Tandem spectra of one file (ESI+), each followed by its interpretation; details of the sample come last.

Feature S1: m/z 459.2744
191.1067 100 C12H15O2+
135.0805 29 C9H11O+
173.0962 15 C12H13O+
192.1101 8
309.2062 4 C18H29O4+
323.1642 4
235.1325 4
107.0492 3
161.0960 2
101.0598 2
69.0700 2
442.0896 2
57.0702 2
Call: Likely CCCCOCCOCC(O)COc1ccc(C(C)(C)c2ccc(OCC3CO3)cc2)cc1 (C27H38O6, [M+H]+). Retention 6.7 min.
Possible structures for C27H38O6 [M+H]+ (probability): CCCCOCCOCC(O)COc1ccc(C(C)(C)c2ccc(OCC3CO3)cc2)cc1, p=0.71 | none of these, p=0.29

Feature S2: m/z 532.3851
89.0597 100
133.0860 75
57.0702 50 C4H9+
515.3582 43 C28H51O8+ loss of NH3
277.2162 40 C18H29O2+
403.2325 36 C20H35O8+
121.0648 35 C8H9O+
233.1902 31 C16H25O+
165.0911 29 C10H13O2+
195.0030 28
177.1123 24
209.1174 13 C12H17O3+
147.0805 12 C10H11O+
532.3876 11 precursor
321.2421 11
87.0441 11 C4H7O2+
339.2894 10 C21H39O3+
176.9924 9
516.3611 7
95.0856 5 C7H11+
81.0699 5 C6H9+
149.0962 5 C10H13O+
130.0861 4
93.0699 4 C7H9+
221.1389 4
315.1808 4 C16H27O6+
69.0701 4
278.2201 4
359.2063 4
259.2056 4
117.0549 4
404.2357 3
109.1012 3
437.2716 3
191.1074 3
131.0703 3
Call: Likely CC(C)(C)CC(C)(C)c1ccc(OCCOCCOCCOCCOCCOCCOCCO)cc1 (C28H50O8, [M+NH4]+). Retention 6.7 min.
Possible structures for C28H50O8 [M+NH4]+ (probability): CC(C)(C)CC(C)(C)c1ccc(OCCOCCOCCOCCOCCOCCOCCO)cc1, p=0.74 | none of these, p=0.26

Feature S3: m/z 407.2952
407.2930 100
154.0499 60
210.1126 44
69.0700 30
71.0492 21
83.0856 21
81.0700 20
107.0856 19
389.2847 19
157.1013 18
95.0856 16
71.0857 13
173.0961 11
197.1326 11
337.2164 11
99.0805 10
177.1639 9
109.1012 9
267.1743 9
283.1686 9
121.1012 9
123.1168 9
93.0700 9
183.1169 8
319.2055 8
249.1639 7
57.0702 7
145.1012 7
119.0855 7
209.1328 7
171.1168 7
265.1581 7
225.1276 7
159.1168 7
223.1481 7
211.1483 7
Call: Losses from the precursor: H2O to 389.2847. Low-mass fragments fit 171.1168 C13H15+, 159.1168 C12H15+, 157.1013 C12H13+, 154.0499 C7H8NO3+, 145.1012 C11H13+, 123.1168 C9H15+, 119.0855 C9H11+, 109.1012 C8H13+, 107.0856 C8H11+, 99.0805 C6H11O+, 95.0856 C7H11+, 93.0700 C7H9+, 83.0856 C6H11+, 81.0700 C6H9+, 71.0857 C5H11+, 71.0492 C4H7O+, 69.0700 C5H9+, 57.0702 C4H9+. No formula scored well. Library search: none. Retention 6.7 min.

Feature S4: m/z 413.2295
214.1075 100
271.2058 98 C19H27O+
413.2301 92 precursor
182.1177 68
253.1952 59 C19H25+
273.1826 51 C16H26NaO2+
394.2744 23
157.1012 21 C12H13+
85.0648 19 C5H9O+
119.0856 18 C9H11+
170.1176 18
121.1012 17
213.1638 15 C16H21+
215.1108 15
147.1168 15 C11H15+
109.1013 14 C8H13+
107.0856 14 C8H11+
159.1169 14 C12H15+
225.1640 13 C17H21+
395.2812 13
143.0857 12 C11H11+
95.0856 12 C7H11+
183.1207 12
161.1326 11 C12H17+
272.2092 11
163.0365 10 C7H8NaO3+
69.0700 10 C5H9+
196.0968 10
145.1012 10 C11H13+
312.2895 9
171.1172 9 C13H15+
81.0700 9 C6H9+
133.1012 9 C10H13+
231.1744 9 C16H23O+
384.2900 8
217.1952 8 C16H25+
Call: Likely formula C23H34O5 ([M+Na]+, ion C23H34NaO5+). Retention 6.7 min.

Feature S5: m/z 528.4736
528.4738 100 precursor
200.1647 79 C11H22NO2+
312.2898 7 C19H38NO2+
186.1490 6 C10H20NO2+
182.1542 5 C11H20NO+
201.1679 5
72.0809 3 C4H10N+
98.0602 2
314.2769 2
62.0603 2
Call: Ion formula probably C30H62N3O4+. Retention 6.7 min.

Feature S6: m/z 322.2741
62.0603 100 C2H8NO+
322.2744 20 precursor
81.0700 10 C6H9+
95.0856 10 C7H11+
261.2215 6 C18H29O+ loss of C2H7NO
67.0544 6 C5H7+
121.1012 6
93.0700 5 C7H9+
109.1013 5 C8H13+
107.0856 5 C8H11+
243.2108 5 C18H27+ loss of C2H9NO2
135.1169 4 C10H15+
69.0700 4
83.0856 4
149.1325 4
177.1638 3
97.1012 3
123.1168 3
304.2636 3
263.2368 3
79.0543 3
163.1480 3
147.1170 2
133.1013 2
161.1325 2
245.2266 2
119.0856 2
Call: A weak lead: NAE 18:3, C20H35NO2, [M+H]+. Retention 6.7 min.

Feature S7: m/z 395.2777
117.0547 100 C5H9O3+
261.2215 63 C18H29O+
81.0699 40 C6H9+
95.0856 35 C7H11+
243.2108 29 C18H27+
107.0856 27 C8H11+
93.0699 26 C7H9+
121.1012 25
69.0700 24 C5H9+
67.0544 24 C5H7+
57.0338 23 C3H5O+
149.1325 23 C11H17+
135.1169 21 C10H15+
163.1482 18 C12H19+
335.2581 18 C21H35O3+ loss of C2H4O2
109.1012 16 C8H13+
79.0543 15 C6H7+
173.1326 14 C13H17+
131.0856 14 C10H11+
395.2808 13 precursor
377.2689 13 C23H37O4+ loss of H2O
159.1170 12 C12H15+
145.1013 12 C11H13+
161.1326 11 C12H17+
147.1169 11 C11H15+
88.0394 11
83.0856 10 C6H11+
105.0700 10 C8H9+
133.1013 9 C10H13+
119.0856 9 C9H11+
123.1168 9 C9H15+
91.0543 8 C7H7+
187.1484 7 C14H19+
57.0702 7 C4H9+
177.1638 7 C13H21+
262.2248 7
Call: Likely formula C23H38O5 ([M+H]+, ion C23H39O5+). Retention 6.7 min.

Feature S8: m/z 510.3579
377.3200 100 C28H41+
159.1168 19 C12H15+
157.1012 18 C12H13+
378.3234 16
69.0700 9 C5H9+
171.1168 6 C13H15+
253.1950 4
339.2893 3
149.1325 3
83.0855 3
200.1647 2
197.1325 2
Call: Ion formula probably C32H48NO4+. Retention 6.7 min.

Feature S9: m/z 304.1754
113.0598 100 C6H9O2+
285.1851 7
267.1745 5
139.0755 4
93.0700 4
114.0632 3
69.0337 3
81.0700 3
95.0856 3
248.1046 3
107.0856 3
109.1014 2
181.0498 2
286.1889 2
67.0544 2
121.1013 2
Call: Likely formula C14H22O6 ([M+NH4]+, ion C14H26NO6+). Retention 6.8 min.
Possible structures for C14H22O6 [M+NH4]+ (probability): C=C(C)C(=O)OCCOCCOCCOC(=O)C(=C)C, p=0.59 | none of these, p=0.41

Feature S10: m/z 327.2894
76.0394 100
83.0856 78 C6H11+
97.1013 78 C7H13+
71.0856 77 C5H11+
69.0700 70 C5H9+
95.0856 70 C7H11+
81.0700 69 C6H9+
57.0702 63 C4H9+
111.1169 44 C8H15+
327.2892 39 precursor
109.1013 36 C8H13+
67.0544 32 C5H7+
85.1012 31 C6H13+
123.1169 31 C9H15+
121.1012 24
291.2682 22 C20H35O+ loss of 2 H2O
155.1431 21 C10H19O+
141.1275 20 C9H17O+
55.0546 20 C4H7+
273.2579 18 C20H33+ loss of 3 H2O
135.1170 18 C10H15+
133.1012 17 C10H13+
137.1326 16 C10H17+
281.2841 16 C19H37O+ loss of CH2O2
125.1325 15 C9H17+
286.2379 15
62.0603 15
147.1167 14 C11H15+
93.0700 14 C7H9+
309.2790 13 C20H37O2+ loss of H2O
211.2060 13 C14H27O+
161.1326 13 C12H17+
107.0856 13 C8H11+
175.1483 11 C13H19+
119.0857 10 C9H11+
97.0650 10 C6H9O+
Call: The ion is C20H39O3+. Retention 6.8 min.

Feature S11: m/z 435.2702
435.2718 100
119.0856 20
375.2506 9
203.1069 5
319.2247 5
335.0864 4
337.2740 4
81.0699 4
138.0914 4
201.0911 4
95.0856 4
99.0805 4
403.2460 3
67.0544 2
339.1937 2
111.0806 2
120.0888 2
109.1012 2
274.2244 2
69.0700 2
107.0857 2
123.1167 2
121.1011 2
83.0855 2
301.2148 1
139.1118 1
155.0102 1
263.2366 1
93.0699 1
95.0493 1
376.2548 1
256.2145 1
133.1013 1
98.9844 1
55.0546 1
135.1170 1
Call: Low-mass fragments fit 139.1118 C9H15O+, 138.0914 C8H12NO+, 135.1170 C10H15+, 133.1013 C10H13+, 123.1167 C9H15+, 119.0856 C9H11+, 111.0806 C7H11O+, 109.1012 C8H13+, 107.0857 C8H11+, 99.0805 C6H11O+, 95.0856 C7H11+, 95.0493 C6H7O+, 93.0699 C7H9+, 83.0855 C6H11+, 81.0699 C6H9+, 69.0700 C5H9+, 67.0544 C5H7+, 55.0546 C4H7+. No formula scored well. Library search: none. Retention 6.7 min.

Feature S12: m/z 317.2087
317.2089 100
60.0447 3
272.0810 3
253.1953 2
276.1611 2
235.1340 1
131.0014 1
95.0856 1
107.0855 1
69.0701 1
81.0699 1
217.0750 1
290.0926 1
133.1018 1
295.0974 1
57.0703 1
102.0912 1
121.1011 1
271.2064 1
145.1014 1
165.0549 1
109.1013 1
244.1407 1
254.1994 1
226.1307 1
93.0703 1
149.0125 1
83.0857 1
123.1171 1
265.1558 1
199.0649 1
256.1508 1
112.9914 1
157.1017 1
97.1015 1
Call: Ion formula probably C18H30NaO3+. This scan alone may not settle the call. Retention 6.7 min.

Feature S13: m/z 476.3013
191.1068 100 C12H15O2+
135.0805 21 C9H11O+
173.0962 11 C12H13O+
309.2061 7 C18H29O4+
192.1102 7
323.1642 5
161.0962 2
Call: Likely CCCCOCCOCC(O)COc1ccc(C(C)(C)c2ccc(OCC3CO3)cc2)cc1 (C27H38O6, [M+NH4]+). Retention 6.7 min.
Possible structures for C27H38O6 [M+NH4]+ (probability): CCCCOCCOCC(O)COc1ccc(C(C)(C)c2ccc(OCC3CO3)cc2)cc1, p=0.78 | none of these, p=0.22

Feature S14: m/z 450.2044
119.0856 100 C9H11+
135.0805 11 C9H11O+
120.0890 5
433.1651 5
107.0856 5 C8H11+
431.2286 3
164.1072 3
69.0701 2
333.2038 2
389.2203 2
95.0855 2
Call: Ion formula probably C25H33KNO4+. This ion alone may not settle the call. Retention 6.8 min.

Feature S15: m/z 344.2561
344.2565 100 precursor
163.0754 14 C10H11O2+
164.0789 12
105.0336 12 C7H5O+
109.1012 9 C8H13+
95.0856 7 C7H11+
81.0700 7 C6H9+
60.0447 7 C2H6NO+
97.1013 7 C7H13+
106.0369 6
83.0856 6 C6H11+
69.0700 6 C5H9+
88.0758 6 C4H10NO+
67.0544 4 C5H7+
71.0856 4 C5H11+
57.0702 4 C4H9+
111.1168 3 C8H15+
133.1012 3 C10H13+
121.1015 3
107.0856 3 C8H11+
300.2897 3
147.1170 3 C11H15+
266.2848 3
93.0699 3 C7H9+
55.0546 3 C4H7+
123.1169 3 C9H15+
282.2794 3
119.0857 3 C9H11+
135.1170 3 C10H15+
102.0914 2 C5H12NO+
95.0492 2 C6H7O+
161.1325 2 C12H17+
145.1015 2 C11H13+
189.1639 2 C14H21+
187.1482 2 C14H19+
311.2032 2
Call: A weak lead: NAE 18:3, C20H35NO2, [M+Na]+. This ion alone may not settle the call. Retention 6.7 min.

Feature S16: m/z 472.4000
472.3997 100 precursor
60.0447 88 C2H6NO+
216.1595 76 C11H22NO3+
300.2896 44 C18H38NO2+
282.2792 35 C18H36NO+
198.1490 14 C11H20NO2+
454.3896 7 C27H52NO4+ loss of H2O
95.0856 7 C7H11+
69.0700 6 C5H9+
301.2930 6
81.0700 5 C6H9+
270.2792 5 C17H36NO+
83.0855 5 C6H11+
74.0601 4 C3H8NO+
109.1012 4 C8H13+
264.2686 4 C18H34N+
217.1626 4
283.2826 4
57.0702 4 C4H9+
121.1014 3
252.2685 3
97.1012 3
67.0544 3
71.0856 3
431.3062 3
56.0498 3
93.0700 2
107.0856 2
436.3787 2
97.0649 2
135.1168 2
85.0649 2
55.0545 2
123.1170 2
99.0804 2
172.1335 2
Call: A weak lead: Cer 27:1;O4, C27H53NO5, [M+H]+. Retention 6.7 min.

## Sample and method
Organism or sample type: Alternaria
Mass spectrometer: Q Exactive
This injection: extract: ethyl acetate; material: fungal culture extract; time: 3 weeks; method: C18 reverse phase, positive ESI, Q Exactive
Dataset: Chemical and Genetic Fungal Diversity
